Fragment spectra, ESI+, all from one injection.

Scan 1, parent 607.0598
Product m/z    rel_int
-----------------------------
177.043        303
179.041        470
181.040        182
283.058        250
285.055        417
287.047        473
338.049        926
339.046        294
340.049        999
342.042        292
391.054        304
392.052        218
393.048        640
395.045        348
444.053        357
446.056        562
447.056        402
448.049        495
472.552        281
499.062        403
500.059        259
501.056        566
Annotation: Likely inorganic or metal-containing ion. A better scan would help confirm this. Estimated probability 0.78. RT 21 s.

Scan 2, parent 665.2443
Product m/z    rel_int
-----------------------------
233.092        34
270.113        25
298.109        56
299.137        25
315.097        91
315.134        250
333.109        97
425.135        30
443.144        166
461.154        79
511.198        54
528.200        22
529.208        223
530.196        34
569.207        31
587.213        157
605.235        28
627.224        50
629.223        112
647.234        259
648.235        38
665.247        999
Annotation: Candidate ion formulas, none certain: C33H37N4O11+ 0.19. Losses from the precursor: H2O to 647.234, 2 H2O to 629.223. RT 22 s.

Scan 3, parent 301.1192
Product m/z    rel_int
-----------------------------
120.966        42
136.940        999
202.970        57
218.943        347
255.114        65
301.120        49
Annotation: Best ion formula, uncertain: C16H17N2O4+. May be an in-source fragment. Much of the strong signal is not assigned to this ion. RT 23 s.

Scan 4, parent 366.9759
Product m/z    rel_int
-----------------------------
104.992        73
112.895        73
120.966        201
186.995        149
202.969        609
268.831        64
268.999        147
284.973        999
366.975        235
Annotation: Likely inorganic or metal-containing ion. Estimated probability 0.80. RT 23 s.

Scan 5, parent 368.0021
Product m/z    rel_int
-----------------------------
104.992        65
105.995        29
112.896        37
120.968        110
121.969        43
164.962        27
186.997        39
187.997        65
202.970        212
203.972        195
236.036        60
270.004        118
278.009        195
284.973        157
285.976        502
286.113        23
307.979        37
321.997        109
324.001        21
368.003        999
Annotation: Likely inorganic or metal-containing ion. Estimated probability 0.80. RT 23 s.

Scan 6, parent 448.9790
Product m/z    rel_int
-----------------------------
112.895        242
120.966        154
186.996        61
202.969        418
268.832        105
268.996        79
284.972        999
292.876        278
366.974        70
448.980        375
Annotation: Likely inorganic or metal-containing ion. Estimated probability 0.80. RT 24 s.

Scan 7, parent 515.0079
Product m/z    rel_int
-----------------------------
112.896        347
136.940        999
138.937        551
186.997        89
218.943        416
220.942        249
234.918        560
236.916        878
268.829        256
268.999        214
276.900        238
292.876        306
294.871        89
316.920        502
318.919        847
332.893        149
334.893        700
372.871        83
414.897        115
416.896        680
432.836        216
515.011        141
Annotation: Likely inorganic or metal-containing ion. Estimated probability 0.80. RT 24 s.

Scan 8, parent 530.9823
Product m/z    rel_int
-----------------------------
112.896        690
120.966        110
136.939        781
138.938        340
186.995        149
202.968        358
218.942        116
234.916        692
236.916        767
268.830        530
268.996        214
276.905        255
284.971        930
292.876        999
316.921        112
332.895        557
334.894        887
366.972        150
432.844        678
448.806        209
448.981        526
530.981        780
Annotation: Likely inorganic or metal-containing ion. Estimated probability 0.80. RT 24 s.

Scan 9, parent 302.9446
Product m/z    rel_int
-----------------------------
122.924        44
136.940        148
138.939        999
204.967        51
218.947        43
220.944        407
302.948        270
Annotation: Likely inorganic or metal-containing ion. Estimated probability 0.80. RT 26 s.

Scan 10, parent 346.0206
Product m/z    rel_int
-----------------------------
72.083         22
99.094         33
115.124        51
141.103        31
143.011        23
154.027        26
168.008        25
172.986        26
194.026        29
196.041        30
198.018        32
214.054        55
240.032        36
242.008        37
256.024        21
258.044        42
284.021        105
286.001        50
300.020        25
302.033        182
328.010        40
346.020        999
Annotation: Likely metal adduct ion. Estimated probability 0.65. RT 26 s.

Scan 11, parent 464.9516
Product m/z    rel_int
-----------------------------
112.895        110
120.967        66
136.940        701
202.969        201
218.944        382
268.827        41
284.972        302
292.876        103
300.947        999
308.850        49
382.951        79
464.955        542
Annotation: Likely inorganic or metal-containing ion. Estimated probability 0.80. RT 26 s.

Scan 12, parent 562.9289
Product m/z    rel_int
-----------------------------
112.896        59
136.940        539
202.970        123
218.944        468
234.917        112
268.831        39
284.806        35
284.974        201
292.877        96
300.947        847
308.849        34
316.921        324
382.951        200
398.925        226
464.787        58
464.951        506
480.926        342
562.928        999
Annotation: Likely inorganic or metal-containing ion. Estimated probability 0.80. RT 26 s.

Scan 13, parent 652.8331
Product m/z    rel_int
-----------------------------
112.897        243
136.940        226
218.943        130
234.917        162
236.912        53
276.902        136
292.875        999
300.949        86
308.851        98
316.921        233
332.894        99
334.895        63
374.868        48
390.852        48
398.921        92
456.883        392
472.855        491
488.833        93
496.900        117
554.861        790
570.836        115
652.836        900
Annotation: Likely inorganic or metal-containing ion. Estimated probability 0.80. RT 26 s.

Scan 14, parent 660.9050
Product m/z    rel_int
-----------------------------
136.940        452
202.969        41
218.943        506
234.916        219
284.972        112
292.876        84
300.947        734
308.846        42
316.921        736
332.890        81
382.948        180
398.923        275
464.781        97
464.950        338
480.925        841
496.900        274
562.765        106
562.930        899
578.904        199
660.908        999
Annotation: Likely inorganic or metal-containing ion. Estimated probability 0.80. RT 26 s.

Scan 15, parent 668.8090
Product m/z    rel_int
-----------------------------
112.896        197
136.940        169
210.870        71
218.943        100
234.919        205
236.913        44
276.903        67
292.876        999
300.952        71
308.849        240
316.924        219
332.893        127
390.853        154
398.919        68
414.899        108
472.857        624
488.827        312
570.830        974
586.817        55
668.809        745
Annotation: Likely inorganic or metal-containing ion. Estimated probability 0.80. RT 26 s.

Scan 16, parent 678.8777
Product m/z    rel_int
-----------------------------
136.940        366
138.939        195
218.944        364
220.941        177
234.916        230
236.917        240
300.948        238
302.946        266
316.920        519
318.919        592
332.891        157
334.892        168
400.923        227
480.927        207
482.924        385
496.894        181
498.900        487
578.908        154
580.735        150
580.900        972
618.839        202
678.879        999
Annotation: Likely inorganic or metal-containing ion. Estimated probability 0.80. RT 27 s.

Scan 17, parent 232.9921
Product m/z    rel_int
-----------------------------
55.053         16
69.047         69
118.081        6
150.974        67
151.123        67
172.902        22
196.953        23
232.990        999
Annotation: No annotation. RT 28 s.

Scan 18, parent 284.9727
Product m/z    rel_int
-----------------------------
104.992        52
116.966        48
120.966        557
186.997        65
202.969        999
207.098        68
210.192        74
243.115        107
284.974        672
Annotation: Likely inorganic or metal-containing ion. Estimated probability 0.80. RT 28 s.

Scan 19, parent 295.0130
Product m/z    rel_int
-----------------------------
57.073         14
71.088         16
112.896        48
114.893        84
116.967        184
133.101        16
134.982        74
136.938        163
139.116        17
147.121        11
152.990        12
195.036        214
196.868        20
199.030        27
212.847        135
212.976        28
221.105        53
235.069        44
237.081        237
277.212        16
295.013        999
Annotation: Likely inorganic or metal-containing ion. Estimated probability 0.80. RT 29 s.

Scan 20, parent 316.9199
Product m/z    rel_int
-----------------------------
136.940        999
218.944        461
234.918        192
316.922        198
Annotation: Likely salt cluster ion: C4H9O8PNaK2+. Estimated probability 0.97. RT 29 s.

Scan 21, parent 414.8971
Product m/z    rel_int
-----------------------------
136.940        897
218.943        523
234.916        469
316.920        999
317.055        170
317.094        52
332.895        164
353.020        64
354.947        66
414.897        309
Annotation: Likely inorganic or metal-containing ion. Estimated probability 0.80. RT 29 s.

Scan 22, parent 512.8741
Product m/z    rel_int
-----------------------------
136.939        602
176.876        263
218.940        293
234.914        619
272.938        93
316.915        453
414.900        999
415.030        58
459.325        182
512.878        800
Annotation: Likely inorganic or metal-containing ion. Estimated probability 0.80. RT 30 s.

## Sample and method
Organism: Homo sapiens
Method: positive mode QTOF
Clinical group: bipolar disorder (type I)
Material: fasted plasma
Project: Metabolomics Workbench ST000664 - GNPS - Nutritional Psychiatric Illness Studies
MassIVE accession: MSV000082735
